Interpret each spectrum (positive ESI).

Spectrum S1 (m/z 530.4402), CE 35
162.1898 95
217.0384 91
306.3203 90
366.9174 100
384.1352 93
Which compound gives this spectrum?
Ion formula probably C30H60NO6+. This scan alone may not settle the call. RT = 207 s

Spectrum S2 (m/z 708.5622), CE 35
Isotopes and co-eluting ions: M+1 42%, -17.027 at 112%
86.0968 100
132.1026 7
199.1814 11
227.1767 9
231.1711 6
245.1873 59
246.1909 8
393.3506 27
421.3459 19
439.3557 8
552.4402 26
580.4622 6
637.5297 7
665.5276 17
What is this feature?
Ion formula probably C39H74N5O6+. This ion alone may not settle the call. RT = 211 s.
Fragment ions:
- m/z 86.0968 C5H12N+
- m/z 245.1873 C15H23N3+•
- m/z 552.4402 C36H58NO3+

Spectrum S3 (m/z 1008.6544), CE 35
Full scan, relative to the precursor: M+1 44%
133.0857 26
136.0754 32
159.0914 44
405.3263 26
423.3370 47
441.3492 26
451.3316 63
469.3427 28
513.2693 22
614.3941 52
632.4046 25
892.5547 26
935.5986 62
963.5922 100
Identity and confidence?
Fragments with one fitting formula: 159.0914 C10H11N2+, 136.0754 C8H10NO+. Often a marker: 159.0914 (tryptophan immonium), 136.0754 (tyrosine immonium); isomers are possible. RT = 204 s

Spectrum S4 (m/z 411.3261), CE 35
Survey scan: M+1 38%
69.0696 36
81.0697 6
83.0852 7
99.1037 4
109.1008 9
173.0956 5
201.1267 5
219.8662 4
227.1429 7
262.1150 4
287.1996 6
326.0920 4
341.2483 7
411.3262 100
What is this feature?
Fragments with one fitting formula: 109.1008 C8H13+, 83.0852 C6H11+, 81.0697 C6H9+, 69.0696 C5H9+. Tentative formulas, best first: C28H43O2+ 0.16. RT = 210 s

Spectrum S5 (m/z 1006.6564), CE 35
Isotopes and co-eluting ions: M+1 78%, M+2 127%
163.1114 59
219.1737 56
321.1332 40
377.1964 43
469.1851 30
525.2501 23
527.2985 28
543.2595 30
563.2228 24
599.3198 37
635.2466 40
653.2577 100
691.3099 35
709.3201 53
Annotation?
Ion formula probably C59H92NO12+. RT = 202 s.
Fragment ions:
- m/z 163.1114 C11H15O+
- m/z 219.1737 C15H23O+
- m/z 321.1332 C17H21O6+
- m/z 377.1964 C24H27NO3+•
- m/z 469.1851 C26H29O8+
- m/z 599.3198 C34H47O9+
- m/z 653.2577 C35H41O12+
- m/z 709.3201 C39H49O12+

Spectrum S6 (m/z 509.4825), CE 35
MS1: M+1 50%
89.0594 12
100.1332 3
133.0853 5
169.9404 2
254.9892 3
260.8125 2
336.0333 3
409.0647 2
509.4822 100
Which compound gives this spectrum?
Ion formula C35H61N2+; adduct and structure open. This scan alone may not settle the call. RT = 207 s

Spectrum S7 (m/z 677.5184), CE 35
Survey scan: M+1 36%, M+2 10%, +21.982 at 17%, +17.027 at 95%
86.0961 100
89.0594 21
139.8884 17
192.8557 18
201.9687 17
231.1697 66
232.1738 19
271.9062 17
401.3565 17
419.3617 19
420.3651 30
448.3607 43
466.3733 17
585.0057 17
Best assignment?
Fragments with one fitting formula: 89.0594 C4H9O2+, 86.0961 C5H12N+. Often a marker: 89.0594 (polyethylene glycol unit), 86.0961 (leucine or isoleucine immonium); isomers are possible. RT = 208 s

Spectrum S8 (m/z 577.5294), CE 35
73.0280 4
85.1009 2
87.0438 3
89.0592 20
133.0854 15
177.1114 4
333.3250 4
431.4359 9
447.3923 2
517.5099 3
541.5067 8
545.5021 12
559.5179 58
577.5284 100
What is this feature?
Ion formula probably C36H69N2O3+. This ion alone may not settle the call. The spectrum may be mixed. RT = 210 s.
Fragment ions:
- m/z 73.0280 C3H5O2+
- m/z 85.1009 C6H13+
- m/z 87.0438 C4H7O2+
- m/z 333.3250 C22H41N2+
- m/z 431.4359 C29H55N2+
- m/z 447.3923 C28H51N2O2+
- m/z 541.5067 C36H65N2O+
- m/z 545.5021 C35H65N2O2+
- m/z 559.5179 C36H67N2O2+
- m/z 577.5284 C36H69N2O3+ precursor

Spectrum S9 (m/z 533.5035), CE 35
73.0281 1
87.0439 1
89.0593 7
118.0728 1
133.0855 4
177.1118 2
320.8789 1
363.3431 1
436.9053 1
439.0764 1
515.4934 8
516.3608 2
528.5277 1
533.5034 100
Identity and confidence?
Ion formula probably C34H65N2O2+. This scan alone may not settle the call. The spectrum may be mixed. RT = 204 s.
Fragment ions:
- m/z 73.0281 C3H5O2+
- m/z 87.0439 C4H7O2+
- m/z 515.4934 C34H63N2O+
- m/z 533.5034 C34H65N2O2+ precursor

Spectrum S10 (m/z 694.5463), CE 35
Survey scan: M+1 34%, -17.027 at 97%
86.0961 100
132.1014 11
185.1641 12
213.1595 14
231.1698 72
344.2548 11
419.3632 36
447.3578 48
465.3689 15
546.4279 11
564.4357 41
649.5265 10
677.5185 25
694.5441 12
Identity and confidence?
Precursor loses NH3 to 677.5185. Fragments with one fitting formula: 132.1014 C6H14NO2+, 86.0961 C5H12N+. Often a marker: 86.0961 (leucine or isoleucine immonium); isomers are possible. RT = 210 s

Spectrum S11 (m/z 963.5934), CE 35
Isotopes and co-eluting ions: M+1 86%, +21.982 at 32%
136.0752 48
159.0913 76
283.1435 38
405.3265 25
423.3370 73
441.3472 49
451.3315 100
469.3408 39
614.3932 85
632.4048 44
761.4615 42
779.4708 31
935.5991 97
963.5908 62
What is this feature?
Precursor loses CO to 935.5991. Fragments with one fitting formula: 159.0913 C10H11N2+, 136.0752 C8H10NO+. Often a marker: 159.0913 (tryptophan immonium), 136.0752 (tyrosine immonium); isomers are possible. RT = 203 s

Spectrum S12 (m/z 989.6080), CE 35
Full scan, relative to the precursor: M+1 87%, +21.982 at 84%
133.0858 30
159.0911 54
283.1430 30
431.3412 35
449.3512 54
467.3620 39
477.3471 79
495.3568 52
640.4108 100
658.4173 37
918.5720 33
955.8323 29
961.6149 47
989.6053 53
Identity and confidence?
Fragments with one fitting formula: 159.0911 C10H11N2+. Often a marker: 159.0911 (tryptophan immonium); isomers are possible. RT = 203 s

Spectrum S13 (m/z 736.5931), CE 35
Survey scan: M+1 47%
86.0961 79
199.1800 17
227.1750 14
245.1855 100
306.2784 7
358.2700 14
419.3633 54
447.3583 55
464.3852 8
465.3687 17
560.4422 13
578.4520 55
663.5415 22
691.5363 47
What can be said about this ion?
Precursor loses C2H7N to 691.5363. Fragments with one fitting formula: 86.0961 C5H12N+. Often a marker: 86.0961 (leucine or isoleucine immonium); isomers are possible. RT = 209 s

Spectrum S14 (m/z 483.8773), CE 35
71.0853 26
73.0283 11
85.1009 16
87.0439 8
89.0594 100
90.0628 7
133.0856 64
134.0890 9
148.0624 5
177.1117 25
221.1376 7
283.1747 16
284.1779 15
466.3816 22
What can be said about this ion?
Fragments with one fitting formula: 89.0594 C4H9O2+, 87.0439 C4H7O2+, 85.1009 C6H13+, 73.0283 C3H5O2+, 71.0853 C5H11+. Often a marker: 89.0594 (polyethylene glycol unit); isomers are possible. The spectrum may be mixed. RT = 203 s

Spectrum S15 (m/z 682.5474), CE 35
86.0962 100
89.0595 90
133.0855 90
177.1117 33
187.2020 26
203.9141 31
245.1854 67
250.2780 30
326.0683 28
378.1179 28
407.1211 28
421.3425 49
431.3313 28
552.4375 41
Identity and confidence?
Likely formula C37H68N4O6 ([M+NH4]+, ion C37H72N5O6+). This scan alone may not settle the call. The spectrum may be mixed. RT = 203 s.
Fragment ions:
- m/z 86.0962 C5H12N+
- m/z 245.1854 C12H25N2O3+
- m/z 421.3425 C25H45N2O3+

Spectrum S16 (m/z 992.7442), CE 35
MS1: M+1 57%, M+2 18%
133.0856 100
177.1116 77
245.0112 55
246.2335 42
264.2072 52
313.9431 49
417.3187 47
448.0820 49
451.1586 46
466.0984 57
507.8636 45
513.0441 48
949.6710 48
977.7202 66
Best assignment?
Ion formula C50H106NO17+; adduct and structure open. This scan alone may not settle the call. RT = 206 s

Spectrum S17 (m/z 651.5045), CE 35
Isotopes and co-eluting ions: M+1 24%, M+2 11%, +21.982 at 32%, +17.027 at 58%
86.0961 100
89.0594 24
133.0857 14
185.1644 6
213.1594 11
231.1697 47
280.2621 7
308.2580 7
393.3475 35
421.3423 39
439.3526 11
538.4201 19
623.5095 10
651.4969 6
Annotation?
Likely formula C36H66N4O6 ([M+H]+, ion C36H67N4O6+). Likely class: Peptidomimetics. RT = 201 s.
Fragment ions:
- m/z 86.0961 C5H12N+
- m/z 185.1644 C10H21N2O+
- m/z 213.1594 C11H21N2O2+
- m/z 231.1697 C11H23N2O3+
- m/z 280.2621 C18H34NO+
- m/z 308.2580 C19H34NO2+
- m/z 393.3475 C24H45N2O2+
- m/z 421.3423 C25H45N2O3+
- m/z 439.3526 C25H47N2O4+
- m/z 538.4201 C30H56N3O5+
- m/z 623.5095 C35H67N4O5+
- m/z 651.4969 C36H67N4O6+ precursor

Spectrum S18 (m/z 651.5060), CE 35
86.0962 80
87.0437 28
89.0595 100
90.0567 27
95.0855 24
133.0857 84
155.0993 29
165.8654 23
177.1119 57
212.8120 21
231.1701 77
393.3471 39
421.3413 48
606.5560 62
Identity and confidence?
Likely formula C36H66N4O6 ([M+H]+, ion C36H67N4O6+). This scan alone may not settle the call. The spectrum may be mixed. RT = 205 s.
Fragment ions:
- m/z 86.0962 C5H12N+
- m/z 87.0437 C4H7O2+
- m/z 95.0855 C7H11+
- m/z 231.1701 C11H23N2O3+
- m/z 393.3471 C24H45N2O2+
- m/z 421.3413 C25H45N2O3+

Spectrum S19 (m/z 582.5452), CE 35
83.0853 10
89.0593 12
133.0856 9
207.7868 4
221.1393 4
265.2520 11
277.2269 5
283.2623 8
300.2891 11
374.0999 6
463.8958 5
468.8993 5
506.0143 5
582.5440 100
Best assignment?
Ion formula probably C36H72NO4+. RT = 207 s.
Fragment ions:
- m/z 83.0853 C6H11+
- m/z 265.2520 C18H33O+
- m/z 283.2623 C18H35O2+
- m/z 300.2891 C18H38NO2+
- m/z 582.5440 C36H72NO4+ precursor

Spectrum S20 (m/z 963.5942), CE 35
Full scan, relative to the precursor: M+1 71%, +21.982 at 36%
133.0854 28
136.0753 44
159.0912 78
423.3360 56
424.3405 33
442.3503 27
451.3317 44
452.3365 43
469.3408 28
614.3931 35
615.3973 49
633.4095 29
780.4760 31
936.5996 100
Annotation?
Fragments with one fitting formula: 159.0912 C10H11N2+, 136.0753 C8H10NO+. Often a marker: 159.0912 (tryptophan immonium), 136.0753 (tyrosine immonium); isomers are possible. RT = 206 s

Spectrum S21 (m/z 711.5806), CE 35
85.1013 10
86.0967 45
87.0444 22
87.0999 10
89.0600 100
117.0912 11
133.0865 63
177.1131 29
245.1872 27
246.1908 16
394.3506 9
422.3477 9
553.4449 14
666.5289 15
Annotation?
Fragments with one fitting formula: 117.0912 C6H13O2+, 89.0600 C4H9O2+, 87.0444 C4H7O2+, 86.0967 C5H12N+, 85.1013 C6H13+. Often a marker: 89.0600 (polyethylene glycol unit), 86.0967 (leucine or isoleucine immonium); isomers are possible. The spectrum may be mixed. RT = 211 s

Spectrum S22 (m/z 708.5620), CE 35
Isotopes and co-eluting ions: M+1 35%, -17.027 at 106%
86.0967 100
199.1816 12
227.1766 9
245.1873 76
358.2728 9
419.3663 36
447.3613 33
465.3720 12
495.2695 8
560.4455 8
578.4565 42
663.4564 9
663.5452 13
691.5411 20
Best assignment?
Ion formula probably C39H74N5O6+. This ion alone may not settle the call. RT = 209 s.
Fragment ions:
- m/z 86.0967 C5H12N+
- m/z 245.1873 C15H23N3+•
- m/z 358.2728 C23H36NO2+

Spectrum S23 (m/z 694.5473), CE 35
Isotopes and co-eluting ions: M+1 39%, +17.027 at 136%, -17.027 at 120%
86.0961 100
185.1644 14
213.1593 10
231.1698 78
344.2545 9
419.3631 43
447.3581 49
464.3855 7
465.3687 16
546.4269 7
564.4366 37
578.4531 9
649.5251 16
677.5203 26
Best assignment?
Precursor loses NH3 to 677.5203, CH3NO to 649.5251. Fragments with one fitting formula: 86.0961 C5H12N+. Often a marker: 86.0961 (leucine or isoleucine immonium); isomers are possible. Tentative formulas, best first: C41H73N3NaO4+ 0.10. RT = 207 s

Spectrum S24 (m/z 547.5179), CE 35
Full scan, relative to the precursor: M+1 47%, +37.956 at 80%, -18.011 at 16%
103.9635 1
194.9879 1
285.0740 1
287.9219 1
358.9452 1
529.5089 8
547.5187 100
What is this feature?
Ion formula probably C35H67N2O2+. This scan alone may not settle the call. RT = 207 s.
Fragment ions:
- m/z 529.5089 C35H65N2O+
- m/z 547.5187 C35H67N2O2+ precursor

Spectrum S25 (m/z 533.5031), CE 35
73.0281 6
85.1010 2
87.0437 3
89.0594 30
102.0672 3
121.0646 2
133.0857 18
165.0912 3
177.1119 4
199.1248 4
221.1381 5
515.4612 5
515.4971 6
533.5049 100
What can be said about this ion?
Fragments with one fitting formula: 121.0646 C8H9O+, 89.0594 C4H9O2+, 87.0437 C4H7O2+, 85.1010 C6H13+, 73.0281 C3H5O2+. Often a marker: 89.0594 (polyethylene glycol unit); isomers are possible. The spectrum may be mixed. RT = 211 s

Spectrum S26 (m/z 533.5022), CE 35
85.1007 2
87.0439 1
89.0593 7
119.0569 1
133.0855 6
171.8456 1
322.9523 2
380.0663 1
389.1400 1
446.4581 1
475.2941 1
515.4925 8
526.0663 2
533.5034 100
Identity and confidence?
Ion formula probably C34H65N2O2+. This scan alone may not settle the call. The spectrum may be mixed. RT = 208 s

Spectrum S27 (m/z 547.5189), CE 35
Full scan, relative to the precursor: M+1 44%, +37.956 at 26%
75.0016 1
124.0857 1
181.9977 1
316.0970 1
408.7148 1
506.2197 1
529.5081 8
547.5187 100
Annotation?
Ion formula probably C35H67N2O2+. RT = 210 s.
Fragment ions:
- m/z 529.5081 C35H65N2O+
- m/z 547.5187 C35H67N2O2+ precursor

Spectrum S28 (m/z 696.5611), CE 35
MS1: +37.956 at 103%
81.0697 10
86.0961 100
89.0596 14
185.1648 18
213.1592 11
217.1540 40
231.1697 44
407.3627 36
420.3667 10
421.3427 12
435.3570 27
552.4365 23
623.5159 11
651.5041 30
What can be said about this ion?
Precursor loses C2H7N to 651.5041. Fragments with one fitting formula: 89.0596 C4H9O2+, 86.0961 C5H12N+, 81.0697 C6H9+. Often a marker: 86.0961 (leucine or isoleucine immonium); isomers are possible. RT = 207 s

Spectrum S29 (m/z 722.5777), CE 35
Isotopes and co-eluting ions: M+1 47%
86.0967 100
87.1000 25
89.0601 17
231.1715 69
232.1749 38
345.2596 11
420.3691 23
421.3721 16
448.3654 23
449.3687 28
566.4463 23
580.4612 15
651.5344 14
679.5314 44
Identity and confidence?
Fragments with one fitting formula: 86.0967 C5H12N+. Often a marker: 86.0967 (leucine or isoleucine immonium); isomers are possible. RT = 202 s

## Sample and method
Source: Homo sapiens
Acquired on: Obitrap ID-X Tribrid
Study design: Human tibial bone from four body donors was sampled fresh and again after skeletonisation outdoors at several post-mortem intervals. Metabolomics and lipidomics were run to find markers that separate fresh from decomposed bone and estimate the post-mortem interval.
Material: tibial bone
Method: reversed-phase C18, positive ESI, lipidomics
Clinical group: deceased body donor
Decomposition stage: Skeletonised
Time: 219 days post-mortem
Title: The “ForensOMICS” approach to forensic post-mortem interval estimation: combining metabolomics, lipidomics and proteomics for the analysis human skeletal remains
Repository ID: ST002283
